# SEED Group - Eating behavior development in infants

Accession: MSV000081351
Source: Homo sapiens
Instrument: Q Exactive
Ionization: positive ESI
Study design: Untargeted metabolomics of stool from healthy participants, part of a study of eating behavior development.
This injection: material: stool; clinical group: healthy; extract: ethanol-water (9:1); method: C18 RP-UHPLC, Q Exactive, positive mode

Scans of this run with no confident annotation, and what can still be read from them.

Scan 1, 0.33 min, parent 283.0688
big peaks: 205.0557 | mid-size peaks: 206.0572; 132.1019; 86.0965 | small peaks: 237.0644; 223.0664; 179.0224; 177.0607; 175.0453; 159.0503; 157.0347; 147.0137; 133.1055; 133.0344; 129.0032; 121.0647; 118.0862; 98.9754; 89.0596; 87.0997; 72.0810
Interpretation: Fragments with one fitting formula: 132.1019 C6H14NO2+, 86.0965 C5H12N+. Commonly read as 86.0965 (leucine or isoleucine immonium), though other structures fit.

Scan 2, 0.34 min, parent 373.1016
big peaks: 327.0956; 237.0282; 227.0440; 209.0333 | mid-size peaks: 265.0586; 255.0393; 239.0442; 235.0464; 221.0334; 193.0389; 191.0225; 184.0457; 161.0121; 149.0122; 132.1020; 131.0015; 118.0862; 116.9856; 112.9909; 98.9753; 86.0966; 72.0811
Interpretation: Neutral losses: CH2O2 to 327.0956, C6H10O4 to 227.0440. Fragments with one fitting formula: 132.1020 C6H14NO2+, 118.0862 C5H12NO2+, 86.0966 C5H12N+, 72.0811 C4H10N+.

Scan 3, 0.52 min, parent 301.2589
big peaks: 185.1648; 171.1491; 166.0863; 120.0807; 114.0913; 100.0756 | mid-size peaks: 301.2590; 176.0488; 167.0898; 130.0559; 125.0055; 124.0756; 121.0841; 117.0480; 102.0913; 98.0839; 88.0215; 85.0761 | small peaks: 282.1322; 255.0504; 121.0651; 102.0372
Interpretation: Ion formula probably C15H33N4O2+. This scan alone may not settle the call.
Peaks:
  m/z 85.0761 C4H9N2+
  m/z 100.0756 C5H10NO+
  m/z 102.0913 C5H12NO+ (loss of C10H21N3O)
  m/z 114.0913 C6H12NO+ (loss of C9H21N3O)
  m/z 120.0807 C8H10N+ (loss of C7H23N3O2)
  m/z 121.0651 C8H9O+ (loss of C7H24N4O)
  m/z 124.0756 C7H10NO+ (loss of C8H23N3O)
  m/z 171.1491 C9H19N2O+ (loss of C6H14N2O)
  m/z 185.1648 C10H21N2O+ (loss of C5H12N2O)
  m/z 301.2590 C15H33N4O2+ precursor

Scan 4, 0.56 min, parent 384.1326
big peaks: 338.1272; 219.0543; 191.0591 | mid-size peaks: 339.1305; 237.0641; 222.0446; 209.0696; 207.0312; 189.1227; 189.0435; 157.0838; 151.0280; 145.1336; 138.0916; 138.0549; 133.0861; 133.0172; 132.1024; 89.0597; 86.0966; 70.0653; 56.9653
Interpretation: Neutral losses: CH2O2 to 338.1272. Fragments with one fitting formula: 145.1336 C7H17N2O+, 138.0916 C8H12NO+, 138.0549 C7H8NO2+, 132.1024 C6H14NO2+, 89.0597 C4H9O2+, 86.0966 C5H12N+, 70.0653 C4H8N+. Commonly read as 86.0966 (leucine or isoleucine immonium), though other structures fit.

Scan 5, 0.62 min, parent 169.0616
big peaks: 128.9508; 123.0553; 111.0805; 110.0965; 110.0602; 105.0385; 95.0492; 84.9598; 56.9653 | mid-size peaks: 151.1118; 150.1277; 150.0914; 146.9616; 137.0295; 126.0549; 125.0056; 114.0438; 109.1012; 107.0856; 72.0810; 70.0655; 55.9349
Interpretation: Neutral losses: HNCO to 126.0549, CH2O2 to 123.0553. Fragments with one fitting formula: 126.0549 C6H8NO2+, 123.0553 C6H7N2O+, 110.0602 C6H8NO+, 95.0492 C6H7O+, 70.0655 C4H8N+. Commonly read as 70.0655 (proline immonium), though other structures fit.

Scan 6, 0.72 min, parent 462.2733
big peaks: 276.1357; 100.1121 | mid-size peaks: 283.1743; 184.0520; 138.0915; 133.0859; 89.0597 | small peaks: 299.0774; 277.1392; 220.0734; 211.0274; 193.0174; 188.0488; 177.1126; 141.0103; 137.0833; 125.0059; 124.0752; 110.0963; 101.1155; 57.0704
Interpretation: Fragments with one fitting formula: 138.0915 C8H12NO+, 100.1121 C6H14N+, 89.0597 C4H9O2+.

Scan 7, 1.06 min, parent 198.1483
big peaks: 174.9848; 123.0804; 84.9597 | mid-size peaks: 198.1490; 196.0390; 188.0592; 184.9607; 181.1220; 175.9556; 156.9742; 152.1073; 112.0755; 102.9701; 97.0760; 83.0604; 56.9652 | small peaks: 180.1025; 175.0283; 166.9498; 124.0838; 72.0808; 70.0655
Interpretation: The ion is C11H20NO2+.

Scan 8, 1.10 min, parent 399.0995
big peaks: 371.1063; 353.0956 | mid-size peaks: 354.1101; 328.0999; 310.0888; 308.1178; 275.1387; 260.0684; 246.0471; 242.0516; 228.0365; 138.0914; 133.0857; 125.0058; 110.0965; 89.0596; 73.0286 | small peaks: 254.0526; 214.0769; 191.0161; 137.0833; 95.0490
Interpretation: Candidate ion formulas, none certain: C20H19N2O5S+ 0.22. Fragments with one fitting formula: 138.0914 C8H12NO+, 110.0965 C7H12N+, 89.0596 C4H9O2+, 73.0286 C3H5O2+. Commonly read as 89.0596 (polyethylene glycol unit), though other structures fit.

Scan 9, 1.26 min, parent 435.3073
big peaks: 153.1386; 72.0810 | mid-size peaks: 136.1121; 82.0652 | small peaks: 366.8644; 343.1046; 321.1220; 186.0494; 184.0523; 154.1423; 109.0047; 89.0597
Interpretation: Candidate ion formulas, none certain: C22H39N6O3+ 0.18. Fragments with one fitting formula: 153.1386 C9H17N2+, 136.1121 C9H14N+, 82.0652 C5H8N+, 72.0810 C4H10N+.

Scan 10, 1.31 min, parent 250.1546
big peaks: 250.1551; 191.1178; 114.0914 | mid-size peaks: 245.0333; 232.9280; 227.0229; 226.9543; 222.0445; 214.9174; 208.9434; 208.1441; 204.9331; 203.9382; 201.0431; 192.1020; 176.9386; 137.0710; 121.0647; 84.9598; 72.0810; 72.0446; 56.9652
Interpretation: Ion formula probably C13H20N3O2+.
Peaks:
  m/z 72.0446 C3H6NO+ (loss of C10H14N2O)
  m/z 72.0810 C4H10N+ (loss of C9H10N2O2)
  m/z 114.0914 C6H12NO+ (loss of C7H8N2O)
  m/z 121.0647 C8H9O+ (loss of C5H11N3O)
  m/z 137.0710 C7H9N2O+ (loss of C6H11NO)
  m/z 191.1178 C11H15N2O+ (loss of C2H5NO)
  m/z 192.1020 C11H14NO2+ (loss of C2H6N2)
  m/z 208.1441 C11H18N3O+ (loss of C2H2O)
  m/z 250.1551 C13H20N3O2+ precursor

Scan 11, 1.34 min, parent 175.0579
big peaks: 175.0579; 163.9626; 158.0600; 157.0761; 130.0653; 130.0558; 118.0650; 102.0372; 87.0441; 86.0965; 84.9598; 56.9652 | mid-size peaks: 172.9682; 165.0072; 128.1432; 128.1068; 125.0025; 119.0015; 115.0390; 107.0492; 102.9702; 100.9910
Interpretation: Unknown.

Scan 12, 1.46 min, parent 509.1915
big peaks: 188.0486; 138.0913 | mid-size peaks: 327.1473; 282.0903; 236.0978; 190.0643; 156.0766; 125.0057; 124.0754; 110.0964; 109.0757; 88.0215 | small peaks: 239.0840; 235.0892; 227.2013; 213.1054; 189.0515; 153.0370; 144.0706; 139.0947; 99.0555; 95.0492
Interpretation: Fragments with one fitting formula: 156.0766 C6H10N3O2+, 138.0913 C8H12NO+, 124.0754 C7H10NO+, 110.0964 C7H12N+, 109.0757 C6H9N2+.

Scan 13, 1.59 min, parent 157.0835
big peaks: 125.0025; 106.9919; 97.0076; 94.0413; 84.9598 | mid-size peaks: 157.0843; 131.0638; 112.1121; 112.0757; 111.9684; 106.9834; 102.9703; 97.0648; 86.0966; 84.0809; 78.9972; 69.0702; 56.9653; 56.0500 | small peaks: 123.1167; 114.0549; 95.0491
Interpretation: Ion formula probably C6H14NaO3+. May be an in-source fragment. Some main peaks are unassigned, so the spectrum may be mixed.

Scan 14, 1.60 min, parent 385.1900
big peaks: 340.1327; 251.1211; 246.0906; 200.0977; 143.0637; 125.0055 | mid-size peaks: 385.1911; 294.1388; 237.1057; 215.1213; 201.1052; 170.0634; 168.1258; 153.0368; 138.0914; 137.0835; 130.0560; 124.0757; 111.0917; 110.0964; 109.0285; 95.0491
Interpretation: Candidate ion formulas, none certain: C17H29N4O4S+ 0.60. Top candidate: [M+H]+ of C17H28N4O4S. Under C17H29N4O4S+: assigned ions: 340.1327 C15H22N3O4S+, 251.1211 C13H19N2OS+, 246.0906 C9H16N3O3S+, 237.1057 C12H17N2OS+, 215.1213 C10H19N2OS+, 201.1052 C9H17N2OS+, 170.0634 C8H12NOS+, 153.0368 C8H9OS+, 143.0637 C6H11N2S+, 138.0914 C8H12NO+, 125.0055 C6H5OS+, 124.0757 C7H10NO+, 111.0917 C6H11N2+, 110.0964 C7H12N+, 109.0285 C6H5O2+, 95.0491 C6H7O+. Neutral losses: C2H7N to 340.1327.

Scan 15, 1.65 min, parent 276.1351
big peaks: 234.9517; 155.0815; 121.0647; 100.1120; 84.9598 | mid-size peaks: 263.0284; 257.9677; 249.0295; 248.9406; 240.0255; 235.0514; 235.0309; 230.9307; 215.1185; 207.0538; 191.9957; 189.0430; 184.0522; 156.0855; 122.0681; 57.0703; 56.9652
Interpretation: Tentatively Alanyl-tryptophan, CC(N)C(=O)NC(Cc1c[nH]c2ccccc12)C(=O)O or a related isomer (C14H17N3O3, [M+H]+). Likely class: Carboxylic acids and derivatives. This scan alone may not settle the call.
Peaks:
  m/z 57.0703 C4H9+
  m/z 100.1120 C6H14N+ (loss of C8H4N2O3)
  m/z 121.0647 C8H9O+ (loss of C6H9N3O2)
  m/z 155.0815 C7H11N2O2+ (loss of C7H7NO)
  m/z 184.0522 C12H8O2+•
  m/z 189.0430 C10H7NO3+•
  m/z 215.1185 C13H15N2O+ (loss of CH3NO2)
Ranked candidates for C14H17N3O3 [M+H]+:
  Alanyl-tryptophan, CC(N)C(=O)NC(Cc1c[nH]c2ccccc12)C(=O)O: 58%
  something else: 42%

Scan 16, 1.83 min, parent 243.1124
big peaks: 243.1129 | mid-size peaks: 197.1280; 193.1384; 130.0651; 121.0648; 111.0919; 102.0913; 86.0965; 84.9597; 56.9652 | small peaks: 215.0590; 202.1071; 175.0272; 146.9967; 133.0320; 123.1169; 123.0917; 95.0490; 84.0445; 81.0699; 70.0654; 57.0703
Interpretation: Fragments with one fitting formula: 130.0651 C9H8N+, 123.1169 C9H15+, 123.0917 C7H11N2+, 121.0648 C8H9O+, 111.0919 C6H11N2+, 102.0913 C5H12NO+, 95.0490 C6H7O+, 86.0965 C5H12N+, 84.0445 C4H6NO+, 81.0699 C6H9+, 70.0654 C4H8N+, 57.0703 C4H9+. Commonly read as 130.0651 (indole methylene), 86.0965 (leucine or isoleucine immonium), 84.0445 (glutamate or glutamine fragment), though other structures fit.

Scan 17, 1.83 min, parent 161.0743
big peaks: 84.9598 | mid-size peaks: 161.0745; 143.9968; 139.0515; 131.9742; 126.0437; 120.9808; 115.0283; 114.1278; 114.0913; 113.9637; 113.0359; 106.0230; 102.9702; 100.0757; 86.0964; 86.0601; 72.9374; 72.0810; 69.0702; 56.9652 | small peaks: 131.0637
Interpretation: Fragments with one fitting formula: 114.0913 C6H12NO+, 100.0757 C5H10NO+, 86.0964 C5H12N+, 86.0601 C4H8NO+, 72.0810 C4H10N+, 69.0702 C5H9+.

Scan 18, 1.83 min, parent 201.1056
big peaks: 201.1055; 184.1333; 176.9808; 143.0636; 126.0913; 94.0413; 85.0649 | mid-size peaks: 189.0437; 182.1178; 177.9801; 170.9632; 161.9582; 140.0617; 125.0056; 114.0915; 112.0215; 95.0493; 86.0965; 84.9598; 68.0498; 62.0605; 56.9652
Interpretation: Fragments with one fitting formula: 126.0913 C7H12NO+, 114.0915 C6H12NO+, 95.0493 C6H7O+, 86.0965 C5H12N+, 85.0649 C5H9O+, 68.0498 C4H6N+, 62.0605 C2H8NO+. Commonly read as 86.0965 (leucine or isoleucine immonium), though other structures fit.

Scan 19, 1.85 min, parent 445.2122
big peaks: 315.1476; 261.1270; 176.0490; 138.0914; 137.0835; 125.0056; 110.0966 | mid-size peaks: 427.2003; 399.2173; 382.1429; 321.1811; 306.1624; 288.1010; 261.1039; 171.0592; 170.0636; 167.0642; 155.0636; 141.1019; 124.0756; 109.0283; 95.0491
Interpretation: Fragments with one fitting formula: 141.1019 C7H13N2O+, 138.0914 C8H12NO+, 124.0756 C7H10NO+, 110.0966 C7H12N+, 109.0283 C6H5O2+, 95.0491 C6H7O+.

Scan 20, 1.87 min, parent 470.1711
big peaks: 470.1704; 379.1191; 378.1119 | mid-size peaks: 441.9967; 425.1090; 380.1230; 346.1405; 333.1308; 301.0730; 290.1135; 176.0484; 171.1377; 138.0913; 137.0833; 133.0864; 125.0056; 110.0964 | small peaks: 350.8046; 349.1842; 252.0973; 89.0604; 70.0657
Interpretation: Candidate ion formulas, none certain: C27H24N3O5+ 0.43. Fragments with one fitting formula: 171.1377 C10H19O2+, 138.0913 C8H12NO+, 110.0964 C7H12N+.

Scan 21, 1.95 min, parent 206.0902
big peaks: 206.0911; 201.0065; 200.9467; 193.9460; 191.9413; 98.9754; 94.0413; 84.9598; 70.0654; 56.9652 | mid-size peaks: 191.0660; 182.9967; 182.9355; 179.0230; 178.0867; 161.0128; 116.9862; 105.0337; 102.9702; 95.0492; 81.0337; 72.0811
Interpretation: Fragments with one fitting formula: 95.0492 C6H7O+, 81.0337 C5H5O+, 72.0811 C4H10N+, 70.0654 C4H8N+. Commonly read as 70.0654 (proline immonium), though other structures fit.

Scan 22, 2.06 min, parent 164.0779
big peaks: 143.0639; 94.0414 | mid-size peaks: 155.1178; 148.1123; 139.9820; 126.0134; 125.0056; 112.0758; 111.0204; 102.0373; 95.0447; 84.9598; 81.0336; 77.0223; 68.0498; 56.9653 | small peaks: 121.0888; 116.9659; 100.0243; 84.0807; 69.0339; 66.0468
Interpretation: Fragments with one fitting formula: 112.0758 C6H10NO+, 81.0336 C5H5O+, 68.0498 C4H6N+.
